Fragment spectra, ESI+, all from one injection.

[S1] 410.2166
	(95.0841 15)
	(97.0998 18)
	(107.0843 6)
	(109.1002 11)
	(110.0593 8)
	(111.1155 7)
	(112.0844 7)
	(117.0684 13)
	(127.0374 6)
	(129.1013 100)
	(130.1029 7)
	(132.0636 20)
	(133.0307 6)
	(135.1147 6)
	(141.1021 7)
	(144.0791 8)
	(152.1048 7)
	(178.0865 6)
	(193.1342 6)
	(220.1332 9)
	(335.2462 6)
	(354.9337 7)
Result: Small ions: 132.0636 C5H10NO3+, 117.0684 C9H9+, 111.1155 C8H15+, 110.0593 C6H8NO+, 109.1002 C8H13+, 107.0843 C8H11+, 97.0998 C7H13+, 95.0841 C7H11+. Elutes at 6.5 min.

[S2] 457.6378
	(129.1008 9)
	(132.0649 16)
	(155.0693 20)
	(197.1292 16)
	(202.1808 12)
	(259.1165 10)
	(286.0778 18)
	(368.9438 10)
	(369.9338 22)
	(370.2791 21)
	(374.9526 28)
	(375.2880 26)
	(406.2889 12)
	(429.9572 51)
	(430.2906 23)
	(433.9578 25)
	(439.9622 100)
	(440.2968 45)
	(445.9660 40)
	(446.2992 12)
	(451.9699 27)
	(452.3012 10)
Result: Small ions: 155.0693 C8H11O3+, 132.0649 C5H10NO3+. Elutes at 6.5 min.

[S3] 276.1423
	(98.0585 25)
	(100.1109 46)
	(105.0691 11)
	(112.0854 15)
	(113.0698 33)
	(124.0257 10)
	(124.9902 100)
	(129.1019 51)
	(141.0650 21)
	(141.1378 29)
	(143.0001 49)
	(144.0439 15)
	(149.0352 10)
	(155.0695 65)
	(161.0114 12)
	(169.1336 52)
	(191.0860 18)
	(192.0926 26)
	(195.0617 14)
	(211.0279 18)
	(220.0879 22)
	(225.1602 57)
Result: Mass differences fit C6H8O6 to 100.1109. Small ions: 155.0695 C8H11O3+, 141.1378 C8H17N2+, 113.0698 C5H9N2O+, 112.0854 C5H10N3+, 105.0691 C8H9+, 100.1109 C6H14N+. Elutes at 6.5 min.

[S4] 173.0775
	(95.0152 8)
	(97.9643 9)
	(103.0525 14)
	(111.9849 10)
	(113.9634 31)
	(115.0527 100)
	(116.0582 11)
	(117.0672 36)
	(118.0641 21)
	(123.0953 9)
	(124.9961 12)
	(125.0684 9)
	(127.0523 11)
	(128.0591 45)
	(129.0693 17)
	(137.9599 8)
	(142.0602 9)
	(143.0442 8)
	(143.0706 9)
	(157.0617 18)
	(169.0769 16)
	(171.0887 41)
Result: Unknown. Elutes at 6.6 min.

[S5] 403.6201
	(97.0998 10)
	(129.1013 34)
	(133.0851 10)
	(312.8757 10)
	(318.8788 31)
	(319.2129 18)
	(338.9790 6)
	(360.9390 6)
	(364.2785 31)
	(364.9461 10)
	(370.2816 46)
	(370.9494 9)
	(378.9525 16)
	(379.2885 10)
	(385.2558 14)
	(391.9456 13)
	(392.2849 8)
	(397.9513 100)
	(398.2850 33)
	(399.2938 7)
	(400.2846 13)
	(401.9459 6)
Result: Small ions: 133.0851 C6H13O3+, 97.0998 C7H13+. Elutes at 6.6 min.

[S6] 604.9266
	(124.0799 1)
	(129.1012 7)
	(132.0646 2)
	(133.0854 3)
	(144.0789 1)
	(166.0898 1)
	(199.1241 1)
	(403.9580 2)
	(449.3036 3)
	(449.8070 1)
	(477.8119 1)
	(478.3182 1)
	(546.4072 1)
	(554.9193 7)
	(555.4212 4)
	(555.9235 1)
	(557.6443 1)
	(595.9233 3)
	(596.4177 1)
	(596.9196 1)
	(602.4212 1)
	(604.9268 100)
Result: Small ions: 133.0854 C6H13O3+, 132.0646 C5H10NO3+. Elutes at 6.6 min.

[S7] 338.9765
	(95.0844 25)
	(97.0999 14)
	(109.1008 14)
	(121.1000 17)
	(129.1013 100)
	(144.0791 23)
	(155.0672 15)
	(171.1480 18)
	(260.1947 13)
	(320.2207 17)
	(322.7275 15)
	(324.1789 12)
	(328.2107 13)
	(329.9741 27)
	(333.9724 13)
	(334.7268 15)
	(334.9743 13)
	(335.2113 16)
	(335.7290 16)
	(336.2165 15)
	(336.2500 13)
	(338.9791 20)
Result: Small ions: 121.1000 C9H13+, 109.1008 C8H13+, 97.0999 C7H13+, 95.0844 C7H11+. Elutes at 6.6 min.

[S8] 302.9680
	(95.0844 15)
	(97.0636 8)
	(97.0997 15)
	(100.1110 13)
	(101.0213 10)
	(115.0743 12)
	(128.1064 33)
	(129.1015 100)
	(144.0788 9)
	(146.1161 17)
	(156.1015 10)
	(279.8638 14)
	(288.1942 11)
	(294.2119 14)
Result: Small ions: 100.1110 C6H14N+, 97.0997 C7H13+, 95.0844 C7H11+. Elutes at 6.7 min.

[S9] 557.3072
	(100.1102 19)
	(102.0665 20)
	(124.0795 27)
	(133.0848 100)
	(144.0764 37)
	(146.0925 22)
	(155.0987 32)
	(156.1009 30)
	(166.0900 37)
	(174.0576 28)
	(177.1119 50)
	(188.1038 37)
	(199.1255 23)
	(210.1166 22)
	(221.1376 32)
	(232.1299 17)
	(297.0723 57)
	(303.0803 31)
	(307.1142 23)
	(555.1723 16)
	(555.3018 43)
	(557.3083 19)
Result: Small ions: 156.1009 C8H14NO2+, 133.0848 C6H13O3+. Elutes at 6.7 min.

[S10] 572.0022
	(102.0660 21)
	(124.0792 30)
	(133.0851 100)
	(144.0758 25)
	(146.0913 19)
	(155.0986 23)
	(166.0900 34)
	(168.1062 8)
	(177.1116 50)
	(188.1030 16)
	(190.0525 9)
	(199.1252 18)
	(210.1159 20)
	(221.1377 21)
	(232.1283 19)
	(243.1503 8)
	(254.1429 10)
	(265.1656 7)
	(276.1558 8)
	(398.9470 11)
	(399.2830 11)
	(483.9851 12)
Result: Small ions: 133.0851 C6H13O3+. Elutes at 6.7 min.

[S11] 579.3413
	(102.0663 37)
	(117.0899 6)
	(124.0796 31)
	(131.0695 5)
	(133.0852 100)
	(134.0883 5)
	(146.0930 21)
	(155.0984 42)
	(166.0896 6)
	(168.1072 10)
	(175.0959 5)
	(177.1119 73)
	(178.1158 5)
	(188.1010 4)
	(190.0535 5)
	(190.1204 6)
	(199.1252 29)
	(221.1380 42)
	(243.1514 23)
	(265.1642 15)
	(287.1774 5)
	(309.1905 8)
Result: Small ions: 133.0852 C6H13O3+, 131.0695 C6H11O3+. Elutes at 6.7 min.

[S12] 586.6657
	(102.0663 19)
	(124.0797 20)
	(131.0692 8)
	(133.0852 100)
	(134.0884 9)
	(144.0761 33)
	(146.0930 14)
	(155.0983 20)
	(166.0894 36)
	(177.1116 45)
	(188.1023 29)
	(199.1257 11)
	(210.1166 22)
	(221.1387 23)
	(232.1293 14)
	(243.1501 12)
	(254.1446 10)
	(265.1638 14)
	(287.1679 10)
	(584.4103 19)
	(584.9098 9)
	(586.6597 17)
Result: Small ions: 133.0852 C6H13O3+, 131.0692 C6H11O3+. Elutes at 6.7 min.

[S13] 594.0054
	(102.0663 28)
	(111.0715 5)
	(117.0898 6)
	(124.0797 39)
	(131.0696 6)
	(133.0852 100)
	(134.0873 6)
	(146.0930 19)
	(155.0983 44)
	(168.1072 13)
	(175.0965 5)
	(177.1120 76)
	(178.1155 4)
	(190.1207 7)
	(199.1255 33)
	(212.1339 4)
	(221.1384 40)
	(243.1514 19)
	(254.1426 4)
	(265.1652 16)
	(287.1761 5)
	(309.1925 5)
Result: Small ions: 133.0852 C6H13O3+, 131.0696 C6H11O3+. Elutes at 6.7 min.

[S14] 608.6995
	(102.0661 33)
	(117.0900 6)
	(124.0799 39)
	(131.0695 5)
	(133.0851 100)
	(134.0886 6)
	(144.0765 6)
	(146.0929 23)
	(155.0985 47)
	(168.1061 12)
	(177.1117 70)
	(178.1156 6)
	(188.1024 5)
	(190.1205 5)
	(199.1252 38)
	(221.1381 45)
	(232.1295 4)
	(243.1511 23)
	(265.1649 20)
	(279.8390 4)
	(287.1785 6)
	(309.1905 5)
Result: Small ions: 133.0851 C6H13O3+, 131.0695 C6H11O3+, 117.0900 C6H13O2+. Elutes at 6.8 min.

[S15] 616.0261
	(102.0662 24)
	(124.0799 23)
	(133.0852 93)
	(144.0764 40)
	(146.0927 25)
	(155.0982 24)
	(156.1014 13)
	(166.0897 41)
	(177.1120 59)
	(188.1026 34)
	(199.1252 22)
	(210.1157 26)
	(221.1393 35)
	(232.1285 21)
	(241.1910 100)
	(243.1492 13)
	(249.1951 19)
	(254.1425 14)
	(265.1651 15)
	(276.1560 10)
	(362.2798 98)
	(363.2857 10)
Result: Small ions: 156.1014 C8H14NO2+, 133.0852 C6H13O3+. Elutes at 6.8 min.

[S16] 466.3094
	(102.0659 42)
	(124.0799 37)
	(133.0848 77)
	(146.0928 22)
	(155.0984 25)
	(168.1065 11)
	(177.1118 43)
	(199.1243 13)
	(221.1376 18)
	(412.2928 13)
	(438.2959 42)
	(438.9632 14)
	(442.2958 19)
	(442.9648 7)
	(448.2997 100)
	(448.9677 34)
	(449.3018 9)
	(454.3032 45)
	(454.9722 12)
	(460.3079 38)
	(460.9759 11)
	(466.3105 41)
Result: Small ions: 133.0848 C6H13O3+. Elutes at 6.8 min.

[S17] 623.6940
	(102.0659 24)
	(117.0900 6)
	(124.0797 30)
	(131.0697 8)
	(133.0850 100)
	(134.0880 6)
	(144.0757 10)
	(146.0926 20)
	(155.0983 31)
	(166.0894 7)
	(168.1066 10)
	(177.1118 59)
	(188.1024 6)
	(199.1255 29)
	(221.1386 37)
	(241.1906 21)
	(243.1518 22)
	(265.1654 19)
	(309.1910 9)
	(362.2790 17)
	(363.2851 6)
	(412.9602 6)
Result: Small ions: 133.0850 C6H13O3+, 131.0697 C6H11O3+, 117.0900 C6H13O2+. Elutes at 6.8 min.

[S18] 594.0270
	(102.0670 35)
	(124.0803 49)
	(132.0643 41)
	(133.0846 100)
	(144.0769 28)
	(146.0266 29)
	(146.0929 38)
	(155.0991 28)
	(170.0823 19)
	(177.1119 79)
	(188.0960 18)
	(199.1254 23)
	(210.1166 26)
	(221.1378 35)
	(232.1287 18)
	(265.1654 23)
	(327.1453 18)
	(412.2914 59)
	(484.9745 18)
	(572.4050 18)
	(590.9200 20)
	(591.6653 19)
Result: Small ions: 132.0643 C5H10NO3+. Elutes at 6.8 min.

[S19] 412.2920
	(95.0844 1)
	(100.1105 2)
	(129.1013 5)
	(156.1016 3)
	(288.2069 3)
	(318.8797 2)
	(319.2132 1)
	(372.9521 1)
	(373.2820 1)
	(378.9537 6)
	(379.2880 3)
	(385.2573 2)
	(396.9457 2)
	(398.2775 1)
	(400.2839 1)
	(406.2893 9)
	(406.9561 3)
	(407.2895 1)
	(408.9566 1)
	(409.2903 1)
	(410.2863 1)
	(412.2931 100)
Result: Small ions: 100.1105 C6H14N+, 95.0844 C7H11+. Elutes at 6.9 min.

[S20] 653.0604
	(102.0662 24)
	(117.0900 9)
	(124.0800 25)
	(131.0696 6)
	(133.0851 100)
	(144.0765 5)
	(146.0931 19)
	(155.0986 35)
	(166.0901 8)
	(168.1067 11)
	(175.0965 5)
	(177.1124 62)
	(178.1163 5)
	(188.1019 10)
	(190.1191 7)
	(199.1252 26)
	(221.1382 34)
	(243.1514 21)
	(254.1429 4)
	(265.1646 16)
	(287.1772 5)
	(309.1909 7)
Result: Small ions: 133.0851 C6H13O3+, 131.0696 C6H11O3+, 117.0900 C6H13O2+. Elutes at 6.9 min.

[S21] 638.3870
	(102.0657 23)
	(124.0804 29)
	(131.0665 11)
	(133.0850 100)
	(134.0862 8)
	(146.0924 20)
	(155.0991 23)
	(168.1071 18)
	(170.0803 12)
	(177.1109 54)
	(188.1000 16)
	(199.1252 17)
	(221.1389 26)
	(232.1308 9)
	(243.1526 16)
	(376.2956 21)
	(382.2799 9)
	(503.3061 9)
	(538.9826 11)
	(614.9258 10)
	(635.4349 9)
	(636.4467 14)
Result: Small ions: 170.0803 C8H12NO3+, 133.0850 C6H13O3+. Elutes at 6.9 min.

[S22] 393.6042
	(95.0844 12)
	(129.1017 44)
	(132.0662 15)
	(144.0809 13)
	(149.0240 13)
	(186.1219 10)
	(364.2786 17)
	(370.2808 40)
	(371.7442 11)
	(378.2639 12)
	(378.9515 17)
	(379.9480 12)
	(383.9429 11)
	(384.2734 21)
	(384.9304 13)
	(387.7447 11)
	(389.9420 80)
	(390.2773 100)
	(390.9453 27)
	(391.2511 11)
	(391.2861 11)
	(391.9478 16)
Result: Small ions: 95.0844 C7H11+. Elutes at 6.9 min.

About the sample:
Source: Photorhabdus or Xenorhabdus
Instrument: impact
Preparation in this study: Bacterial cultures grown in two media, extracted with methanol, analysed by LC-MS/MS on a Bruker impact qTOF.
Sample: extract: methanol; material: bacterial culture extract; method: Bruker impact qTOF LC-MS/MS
Dataset: PhotoXeno Thai screen
